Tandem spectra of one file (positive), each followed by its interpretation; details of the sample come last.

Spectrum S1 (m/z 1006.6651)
very strong (50-100%): 264.2687 [C18H34N+]
medium (4-15%): 252.2686 [C17H34N+], 282.2793 [C18H36NO+], 502.4986 [C34H64NO+], 504.5143 [C34H66NO+], 520.5087
weak (0-4%): 97.0285, 127.0390, 145.0495, 256.2636, 490.4984
Best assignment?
Tentatively iGb3Cer d18:1/16:0, CCCCCCCCCCCCCC=CC(O)C(COC1OC(CO)C(OC2OC(CO)C(O)C(OC3OC(CO)C(O)C(O)C3O)C2O)C(O)C1O)NC(=O)CCCCCCCCCCCCCCC or a related isomer (C52H97NO18, [M+H-H2O]+). Likely class: Sphingolipids. Observed at 3019 s.
Candidates for C52H97NO18 [M+H-H2O]+, with the chance of each: CCCCCCCCCCCCCC=CC(O)C(COC1OC(CO)C(OC2OC(CO)C(OC3OC(CO)C(O)C(O)C3O)C(O)C2O)C(O)C1O)NC(=O)CCCCCCCCCCCCCCC 24%; iGb3Cer d18:1/16:0, CCCCCCCCCCCCCC=CC(O)C(COC1OC(CO)C(OC2OC(CO)C(O)C(OC3OC(CO)C(O)C(O)C3O)C2O)C(O)C1O)NC(=O)CCCCCCCCCCCCCCC 6%; CCCCCCCCCCCCCC=CC(O)C(COC1OC(COC2OC(COC3OC(CO)C(O)C(O)C3O)C(O)C(O)C2O)C(O)C(O)C1O)NC(=O)CCCCCCCCCCCCCCC 4%; something else 66%

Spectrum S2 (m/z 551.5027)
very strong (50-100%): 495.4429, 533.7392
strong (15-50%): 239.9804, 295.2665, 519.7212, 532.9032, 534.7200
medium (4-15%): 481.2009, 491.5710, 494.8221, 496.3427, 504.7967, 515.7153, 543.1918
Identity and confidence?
Ion formula C35H67O4+; adduct and structure open. This scan alone may not settle the call. Observed at 2973 s.

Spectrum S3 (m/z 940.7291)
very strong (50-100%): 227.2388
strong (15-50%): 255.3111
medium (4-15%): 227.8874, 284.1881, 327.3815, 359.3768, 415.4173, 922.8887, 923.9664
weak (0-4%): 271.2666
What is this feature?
Ion formula C50H102NO14+; adduct and structure open. This scan alone may not settle the call. Observed at 2982 s.

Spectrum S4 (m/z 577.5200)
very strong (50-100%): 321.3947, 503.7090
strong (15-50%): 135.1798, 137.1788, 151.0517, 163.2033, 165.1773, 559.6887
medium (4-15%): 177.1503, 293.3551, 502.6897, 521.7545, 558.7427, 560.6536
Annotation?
Ion formula C37H69O4+; adduct and structure open. This scan alone may not settle the call. Observed at 2988 s.

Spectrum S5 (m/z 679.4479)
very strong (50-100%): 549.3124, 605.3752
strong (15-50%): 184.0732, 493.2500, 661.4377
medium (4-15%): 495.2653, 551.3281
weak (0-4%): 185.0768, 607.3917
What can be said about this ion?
Mass differences fit H2O to 661.4377. Tentative formulas, best first: C42H64O5P+, score 0.44; C32H63N4O11+, score 0.12. Observed at 3066 s.

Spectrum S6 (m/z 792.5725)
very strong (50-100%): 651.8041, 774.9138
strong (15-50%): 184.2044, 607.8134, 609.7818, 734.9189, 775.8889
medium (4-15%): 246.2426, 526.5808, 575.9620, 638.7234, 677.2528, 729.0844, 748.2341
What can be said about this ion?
Best ion formula, uncertain: C42H83NO10P+. Much of the strong signal is not assigned to this ion. Observed at 3001 s.

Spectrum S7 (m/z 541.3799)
very strong (50-100%): 429.2547 [C26H38O3P+ loss of C8H16], 485.3176 [C30H46O3P+ loss of C4H8]
strong (15-50%): 373.1923 [C22H30O3P+ loss of C12H24]
weak (0-4%): 541.3802 [precursor]
Annotation?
Best ion formula, uncertain: C34H54O3P+. Observed at 2964 s.

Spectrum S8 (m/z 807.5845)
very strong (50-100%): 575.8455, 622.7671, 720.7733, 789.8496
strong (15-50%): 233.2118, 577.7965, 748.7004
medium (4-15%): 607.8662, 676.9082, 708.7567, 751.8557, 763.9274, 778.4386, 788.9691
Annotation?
Best ion formula, uncertain: C42H84N2O10P+. This scan alone may not settle the call. Much of the strong signal is not assigned to this ion. Observed at 3063 s.

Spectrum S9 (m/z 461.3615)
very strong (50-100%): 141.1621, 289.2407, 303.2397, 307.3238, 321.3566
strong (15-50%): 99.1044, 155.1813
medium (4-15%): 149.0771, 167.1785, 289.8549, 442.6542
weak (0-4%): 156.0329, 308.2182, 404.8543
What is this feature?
Ion formula C29H49O4+; adduct and structure open. This scan alone may not settle the call. Much of the strong signal is not assigned to this ion. Observed at 2984 s.

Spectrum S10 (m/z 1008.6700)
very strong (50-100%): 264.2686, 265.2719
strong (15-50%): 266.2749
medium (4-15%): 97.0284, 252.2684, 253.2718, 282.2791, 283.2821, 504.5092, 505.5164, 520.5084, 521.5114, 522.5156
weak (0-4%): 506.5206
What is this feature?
Likely formula C52H97NO18 ([M+H-H2O]+, ion C52H96NO17+). What was isolated is the M+2 isotope of that ion. Observed at 3025 s.

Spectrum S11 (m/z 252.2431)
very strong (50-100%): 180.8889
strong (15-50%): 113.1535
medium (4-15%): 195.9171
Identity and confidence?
Ion formula C15H30N3+; adduct and structure open. This scan alone may not settle the call. Much of the strong signal is not assigned to this ion. Observed at 2997 s.

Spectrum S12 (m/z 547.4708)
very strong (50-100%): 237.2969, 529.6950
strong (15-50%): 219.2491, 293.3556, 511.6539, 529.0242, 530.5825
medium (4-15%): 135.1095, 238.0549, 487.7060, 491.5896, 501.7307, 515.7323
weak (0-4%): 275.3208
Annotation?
Ion formula C35H63O4+; adduct and structure open. This scan alone may not settle the call. Much of the strong signal is not assigned to this ion. Observed at 3022 s.

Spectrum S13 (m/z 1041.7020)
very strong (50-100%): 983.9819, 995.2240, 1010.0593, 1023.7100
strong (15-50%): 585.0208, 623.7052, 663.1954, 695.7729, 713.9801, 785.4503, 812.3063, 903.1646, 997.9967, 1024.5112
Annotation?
Best ion formula, uncertain: C52H101N2O18+. Another ion of the same compound would help confirm this. Much of the strong signal is not assigned to this ion. Observed at 3020 s.

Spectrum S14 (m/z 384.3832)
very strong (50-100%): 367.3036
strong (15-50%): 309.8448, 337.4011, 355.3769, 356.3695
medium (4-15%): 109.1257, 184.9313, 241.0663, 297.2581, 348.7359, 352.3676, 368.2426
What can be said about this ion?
Ion formula C24H50NO2+; adduct and structure open. Much of the strong signal is not assigned to this ion. Observed at 3062 s.

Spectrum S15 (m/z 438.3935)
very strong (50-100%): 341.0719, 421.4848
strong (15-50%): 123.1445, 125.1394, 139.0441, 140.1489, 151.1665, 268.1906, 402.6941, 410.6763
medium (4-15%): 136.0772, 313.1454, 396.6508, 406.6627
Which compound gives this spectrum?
Ion formula C27H52NO3+; adduct and structure open. This scan alone may not settle the call. Much of the strong signal is not assigned to this ion. Observed at 3032 s.

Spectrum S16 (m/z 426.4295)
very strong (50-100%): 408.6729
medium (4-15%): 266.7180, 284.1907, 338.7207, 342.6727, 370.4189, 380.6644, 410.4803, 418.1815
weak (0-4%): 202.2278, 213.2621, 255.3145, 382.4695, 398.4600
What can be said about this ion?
Ion formula C27H56NO2+; adduct and structure open. This scan alone may not settle the call. Much of the strong signal is not assigned to this ion. Observed at 3064 s.

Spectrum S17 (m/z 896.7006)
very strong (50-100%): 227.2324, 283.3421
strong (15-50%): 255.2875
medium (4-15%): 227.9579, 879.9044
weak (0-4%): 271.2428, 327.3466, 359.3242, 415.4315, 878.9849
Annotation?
Best ion formula, uncertain: C48H98NO13+. This scan alone may not settle the call. Much of the strong signal is not assigned to this ion. Observed at 3030 s.

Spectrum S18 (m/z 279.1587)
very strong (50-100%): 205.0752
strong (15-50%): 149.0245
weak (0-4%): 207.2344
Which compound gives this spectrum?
Best ion formula, uncertain: C16H23O4+. This scan alone may not settle the call. Much of the strong signal is not assigned to this ion. Observed at 3066 s.

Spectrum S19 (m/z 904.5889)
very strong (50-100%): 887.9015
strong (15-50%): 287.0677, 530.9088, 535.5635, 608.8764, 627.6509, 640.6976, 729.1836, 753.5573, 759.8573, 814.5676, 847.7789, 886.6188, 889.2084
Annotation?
Best ion formula, uncertain: C47H87NO13P+. Much of the strong signal is not assigned to this ion. Observed at 3034 s.

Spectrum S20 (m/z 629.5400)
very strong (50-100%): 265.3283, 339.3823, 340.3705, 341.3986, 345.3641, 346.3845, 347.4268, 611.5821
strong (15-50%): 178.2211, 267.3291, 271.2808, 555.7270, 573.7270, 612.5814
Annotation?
Best ion formula, uncertain: C41H71O4+. What was isolated is the M+2 isotope of that ion. Observed at 2986 s.

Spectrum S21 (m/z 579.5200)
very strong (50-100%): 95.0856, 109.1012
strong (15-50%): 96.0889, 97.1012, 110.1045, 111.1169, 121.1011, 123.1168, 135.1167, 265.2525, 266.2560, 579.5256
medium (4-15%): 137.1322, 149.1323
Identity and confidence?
Fragments with one fitting formula: 149.1323 C11H17+, 137.1322 C10H17+, 135.1167 C10H15+, 123.1168 C9H15+, 121.1011 C9H13+, 111.1169 C8H15+, 109.1012 C8H13+, 97.1012 C7H13+, 95.0856 C7H11+. Tentative formulas, best first: C34H67N4O3+, score 0.08. Observed at 3063 s.

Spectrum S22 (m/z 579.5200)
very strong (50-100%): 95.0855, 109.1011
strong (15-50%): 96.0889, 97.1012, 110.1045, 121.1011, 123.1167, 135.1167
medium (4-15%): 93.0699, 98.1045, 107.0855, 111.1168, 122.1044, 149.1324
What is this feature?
Fragments with one fitting formula: 149.1324 C11H17+, 135.1167 C10H15+, 123.1167 C9H15+, 121.1011 C9H13+, 111.1168 C8H15+, 109.1011 C8H13+, 107.0855 C8H11+, 97.1012 C7H13+, 95.0855 C7H11+, 93.0699 C7H9+. Observed at 2993 s.

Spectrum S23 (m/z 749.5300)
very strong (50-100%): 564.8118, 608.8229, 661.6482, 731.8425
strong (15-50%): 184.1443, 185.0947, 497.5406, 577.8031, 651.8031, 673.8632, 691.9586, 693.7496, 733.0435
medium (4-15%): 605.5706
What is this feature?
Best ion formula, uncertain: C40H78O10P+. Another ion of the same compound would help confirm this. Much of the strong signal is not assigned to this ion. Observed at 3067 s.

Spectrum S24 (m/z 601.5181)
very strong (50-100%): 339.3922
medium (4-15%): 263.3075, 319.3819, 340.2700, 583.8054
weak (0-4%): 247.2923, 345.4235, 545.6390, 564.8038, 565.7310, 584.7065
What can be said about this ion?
Best ion formula, uncertain: C39H69O4+. This scan alone may not settle the call. Much of the strong signal is not assigned to this ion. Observed at 2979 s.

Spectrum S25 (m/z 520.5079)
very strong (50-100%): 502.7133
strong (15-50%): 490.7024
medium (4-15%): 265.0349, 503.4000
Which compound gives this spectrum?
Best ion formula, uncertain: C34H66NO2+. Much of the strong signal is not assigned to this ion. Observed at 3024 s.

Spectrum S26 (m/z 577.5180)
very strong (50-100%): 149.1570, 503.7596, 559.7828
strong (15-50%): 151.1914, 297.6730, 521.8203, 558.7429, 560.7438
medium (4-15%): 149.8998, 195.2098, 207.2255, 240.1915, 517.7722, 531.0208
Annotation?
Reads as inorganic or metal-containing ion. Observed at 3051 s.

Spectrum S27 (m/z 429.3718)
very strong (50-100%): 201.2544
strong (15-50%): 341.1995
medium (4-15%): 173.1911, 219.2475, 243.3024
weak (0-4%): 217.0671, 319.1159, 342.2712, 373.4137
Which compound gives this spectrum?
Best ion formula, uncertain: C29H49O2+. This scan alone may not settle the call. Much of the strong signal is not assigned to this ion. Observed at 3054 s.

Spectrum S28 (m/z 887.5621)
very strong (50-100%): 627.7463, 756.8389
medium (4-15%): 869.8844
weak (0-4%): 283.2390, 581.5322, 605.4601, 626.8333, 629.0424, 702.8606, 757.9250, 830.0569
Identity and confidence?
Best ion formula, uncertain: C52H80NaO10+. Much of the strong signal is not assigned to this ion. Observed at 3034 s.

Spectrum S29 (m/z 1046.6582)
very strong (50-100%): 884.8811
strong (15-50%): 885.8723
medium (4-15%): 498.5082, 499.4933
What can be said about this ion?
Best ion formula, uncertain: C52H97NNaO18+. This scan alone may not settle the call. Observed at 3027 s.

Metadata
Organism: Homo sapiens
Instrument: LTQ Orbitrap Velos
Material: primary human airway epithelial cells
Time: 48 h
Method: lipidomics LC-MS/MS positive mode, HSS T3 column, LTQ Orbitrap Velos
Treatment: icMERS-CoV infection
Dataset: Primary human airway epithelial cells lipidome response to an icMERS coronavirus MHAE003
